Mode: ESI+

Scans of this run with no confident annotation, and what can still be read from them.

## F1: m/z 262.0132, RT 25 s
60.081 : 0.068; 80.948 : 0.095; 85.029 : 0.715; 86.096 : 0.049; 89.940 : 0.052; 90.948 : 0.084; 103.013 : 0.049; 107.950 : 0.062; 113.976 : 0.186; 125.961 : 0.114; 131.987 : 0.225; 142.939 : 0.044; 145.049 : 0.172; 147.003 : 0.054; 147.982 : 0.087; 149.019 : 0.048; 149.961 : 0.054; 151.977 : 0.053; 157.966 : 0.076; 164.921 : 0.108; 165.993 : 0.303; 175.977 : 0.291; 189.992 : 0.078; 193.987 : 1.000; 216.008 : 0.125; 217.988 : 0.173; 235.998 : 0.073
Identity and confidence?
Reads as inorganic or metal-containing ion.

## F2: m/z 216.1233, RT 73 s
56.965 : 0.084; 81.070 : 0.093 C6H9+; 84.960 : 0.243; 95.049 : 0.075 C6H7O+; 95.086 : 0.399 C7H11+; 97.065 : 0.442 C6H9O+; 99.044 : 0.110 C5H7O2+; 99.080 : 0.375 C6H11O+; 122.019 : 0.282; 123.080 : 0.233 C8H11O+ (C2H7NO3 lost); 141.091 : 0.835 C8H13O2+ (C2H5NO2 lost); 149.055 : 0.079; 151.019 : 0.052; 157.026 : 1.000; 165.007 : 0.077; 165.050 : 0.108; 175.033 : 0.069; 178.009 : 0.080; 190.075 : 0.069; 192.949 : 0.049; 193.003 : 0.051; 198.113 : 0.055 C10H16NO3+ (H2O lost)
What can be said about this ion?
The ion is C10H18NO4+. Likely class: Carboxylic acids and derivatives.

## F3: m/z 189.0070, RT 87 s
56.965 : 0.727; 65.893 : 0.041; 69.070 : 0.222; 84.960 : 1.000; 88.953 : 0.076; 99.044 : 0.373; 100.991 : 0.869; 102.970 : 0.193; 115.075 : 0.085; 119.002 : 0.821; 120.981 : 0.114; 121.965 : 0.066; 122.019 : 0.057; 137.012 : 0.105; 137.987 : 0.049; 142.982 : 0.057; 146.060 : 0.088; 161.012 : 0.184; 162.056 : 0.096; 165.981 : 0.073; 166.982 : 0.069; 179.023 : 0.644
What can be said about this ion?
Reads as calcium adduct ion (CaC5H9O5+).

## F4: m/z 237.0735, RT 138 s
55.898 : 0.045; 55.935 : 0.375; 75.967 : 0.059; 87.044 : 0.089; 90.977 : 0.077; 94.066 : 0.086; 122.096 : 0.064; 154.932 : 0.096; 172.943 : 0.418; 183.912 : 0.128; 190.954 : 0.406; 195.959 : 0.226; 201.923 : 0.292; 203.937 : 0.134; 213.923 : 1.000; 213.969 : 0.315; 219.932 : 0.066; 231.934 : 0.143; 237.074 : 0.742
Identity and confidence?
Ion formula probably C10H14NaO5+. This ion alone may not settle the call. Much of the strong signal is not assigned to this ion.

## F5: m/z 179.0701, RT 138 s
56.965 : 0.212; 58.066 : 0.354; 67.055 : 0.047 C5H7+; 73.029 : 0.097 C3H5O2+; 81.070 : 0.052 C6H9+ (C4H2O3 lost); 84.960 : 0.089; 88.022 : 0.081; 91.054 : 0.559 C7H7+ (C3H4O3 lost); 105.070 : 0.448 C8H9+ (C2H2O3 lost); 109.065 : 0.101 C7H9O+ (C3H2O2 lost); 116.002 : 0.056; 117.070 : 0.059 C9H9+ (CH2O3 lost); 119.049 : 1.000 C8H7O+ (C2H4O2 lost); 119.086 : 0.103; 120.052 : 0.060; 123.038 : 0.102; 127.052 : 0.052; 128.951 : 0.074; 133.065 : 0.524 C9H9O+ (CH2O2 lost); 133.101 : 0.078; 151.075 : 0.070 C9H11O2+ (CO lost); 155.975 : 0.237; 161.060 : 0.116 C10H9O2+ (H2O lost); 174.985 : 0.098
Annotation?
C10H11O3+; most likely C10H10O3 as [M+H]+. No structure assigned.

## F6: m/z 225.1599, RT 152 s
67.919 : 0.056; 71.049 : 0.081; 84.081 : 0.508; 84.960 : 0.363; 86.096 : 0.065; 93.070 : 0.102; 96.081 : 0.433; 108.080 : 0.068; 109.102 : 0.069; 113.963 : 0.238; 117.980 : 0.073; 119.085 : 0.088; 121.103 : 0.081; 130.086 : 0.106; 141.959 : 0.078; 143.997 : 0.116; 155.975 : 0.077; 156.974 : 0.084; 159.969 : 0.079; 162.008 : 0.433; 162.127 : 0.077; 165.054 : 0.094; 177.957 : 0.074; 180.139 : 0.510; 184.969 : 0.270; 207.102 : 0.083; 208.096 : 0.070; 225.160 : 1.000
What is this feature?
Ion formula probably C12H21N2O2+.

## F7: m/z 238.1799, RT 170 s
58.038 : 0.025; 69.070 : 0.034 C5H9+; 87.044 : 0.034 C4H7O2+; 89.060 : 0.283; 109.065 : 0.042 C7H9O+; 120.081 : 0.256 C8H10N+; 133.086 : 0.040; 135.080 : 0.045 C9H11O+; 137.097 : 0.037 C9H13O+; 144.081 : 0.040; 149.001 : 0.037; 149.060 : 0.037; 152.113 : 0.041; 179.107 : 0.057 C11H15O2+ (C3H9N lost); 192.102 : 0.078; 192.175 : 0.379 C13H22N+ (CH2O2 lost); 193.086 : 0.178; 194.048 : 0.054; 204.252 : 0.034; 214.985 : 0.047; 221.119 : 0.044; 238.180 : 1.000 C14H24NO2+ (precursor)
Identity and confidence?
Ion formula probably C14H24NO2+.

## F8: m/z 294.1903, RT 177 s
81.070 : 0.057 C6H9+; 90.977 : 0.062; 99.081 : 0.933 C6H11O+; 101.060 : 0.090 C5H9O2+; 102.091 : 0.065; 111.044 : 0.068 C6H7O2+; 113.060 : 0.822 C6H9O2+; 114.080 : 0.048; 122.096 : 0.200; 123.117 : 0.092 C9H15+; 127.075 : 0.890 C7H11O2+; 133.086 : 0.071 C6H13O3+; 171.102 : 1.000; 202.107 : 0.054; 221.087 : 0.043; 230.906 : 0.051; 259.154 : 0.115 C13H23O5+ (H2O + NH3 lost)
Annotation?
C13H28NO6+; most likely C13H24O6 as [M+NH4]+. No structure assigned.
Structure candidates for C13H24O6 [M+NH4]+, most likely first: CC(=O)CCCCC(=O)OCCOCCOCCO (in silico) (0.17); not listed (0.83)

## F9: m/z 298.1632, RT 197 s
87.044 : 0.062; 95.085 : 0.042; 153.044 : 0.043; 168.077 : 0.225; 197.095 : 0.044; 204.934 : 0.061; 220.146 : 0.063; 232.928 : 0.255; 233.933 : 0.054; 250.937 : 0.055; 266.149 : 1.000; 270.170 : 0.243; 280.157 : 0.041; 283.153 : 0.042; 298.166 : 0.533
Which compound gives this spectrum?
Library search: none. Formula: undetermined. Mass differences fit CO to 270.170. Fragments with one fitting formula: 87.044 C4H7O2+.

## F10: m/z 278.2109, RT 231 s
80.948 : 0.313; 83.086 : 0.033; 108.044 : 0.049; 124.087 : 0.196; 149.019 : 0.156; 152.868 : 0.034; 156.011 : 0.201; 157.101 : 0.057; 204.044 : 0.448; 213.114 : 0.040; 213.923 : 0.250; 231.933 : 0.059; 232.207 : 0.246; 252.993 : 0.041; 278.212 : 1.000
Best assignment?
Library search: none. Formula: undetermined. Mass differences fit CH2O2 to 232.207. Fragments with one fitting formula: 108.044 C6H6NO+, 83.086 C6H11+.

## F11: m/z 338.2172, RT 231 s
113.060 : 1.000 C6H9O2+; 232.928 : 0.044
Which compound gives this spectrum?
Ion formula probably C15H32NO7+.

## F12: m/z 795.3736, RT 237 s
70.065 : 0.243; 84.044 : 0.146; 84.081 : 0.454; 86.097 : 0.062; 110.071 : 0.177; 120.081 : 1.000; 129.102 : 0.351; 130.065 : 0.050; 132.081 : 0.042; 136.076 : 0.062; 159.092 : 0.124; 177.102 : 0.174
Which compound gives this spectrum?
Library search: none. Formula: undetermined. Fragments with one fitting formula: 159.092 C10H11N2+, 136.076 C8H10NO+, 130.065 C9H8N+, 129.102 C6H13N2O+, 120.081 C8H10N+, 110.071 C5H8N3+, 86.097 C5H12N+, 84.081 C5H10N+, 84.044 C4H6NO+, 70.065 C4H8N+. Often a marker: 120.081 (phenylalanine immonium), 110.071 (histidine immonium), 84.081 (lysine or pipecolate immonium); isomers are possible.

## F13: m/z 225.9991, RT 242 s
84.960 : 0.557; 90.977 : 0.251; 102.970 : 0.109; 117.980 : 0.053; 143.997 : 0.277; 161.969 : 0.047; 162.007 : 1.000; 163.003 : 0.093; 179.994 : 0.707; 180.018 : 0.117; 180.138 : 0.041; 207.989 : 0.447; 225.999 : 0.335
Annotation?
Ion formula probably C9H8NO2S2+. Much of the strong signal is not assigned to this ion.

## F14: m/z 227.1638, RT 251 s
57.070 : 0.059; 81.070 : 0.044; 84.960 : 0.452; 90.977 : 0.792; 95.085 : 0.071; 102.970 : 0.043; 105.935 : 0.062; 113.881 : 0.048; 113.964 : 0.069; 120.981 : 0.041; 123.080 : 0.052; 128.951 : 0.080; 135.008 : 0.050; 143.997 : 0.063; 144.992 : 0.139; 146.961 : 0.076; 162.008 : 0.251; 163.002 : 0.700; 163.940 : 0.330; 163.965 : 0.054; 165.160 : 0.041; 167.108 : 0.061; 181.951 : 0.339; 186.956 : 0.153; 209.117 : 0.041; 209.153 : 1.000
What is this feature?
Ion formula probably C13H23O3+. A better scan would help confirm this. Much of the strong signal is not assigned to this ion.

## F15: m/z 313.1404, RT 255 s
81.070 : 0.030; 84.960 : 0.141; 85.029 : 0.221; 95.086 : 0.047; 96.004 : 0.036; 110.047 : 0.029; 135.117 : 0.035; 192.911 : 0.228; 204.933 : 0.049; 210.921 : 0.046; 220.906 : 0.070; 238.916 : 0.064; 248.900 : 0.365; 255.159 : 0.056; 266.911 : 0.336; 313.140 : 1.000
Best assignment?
The ion is C17H22NaO4+. This ion alone may not settle the call.
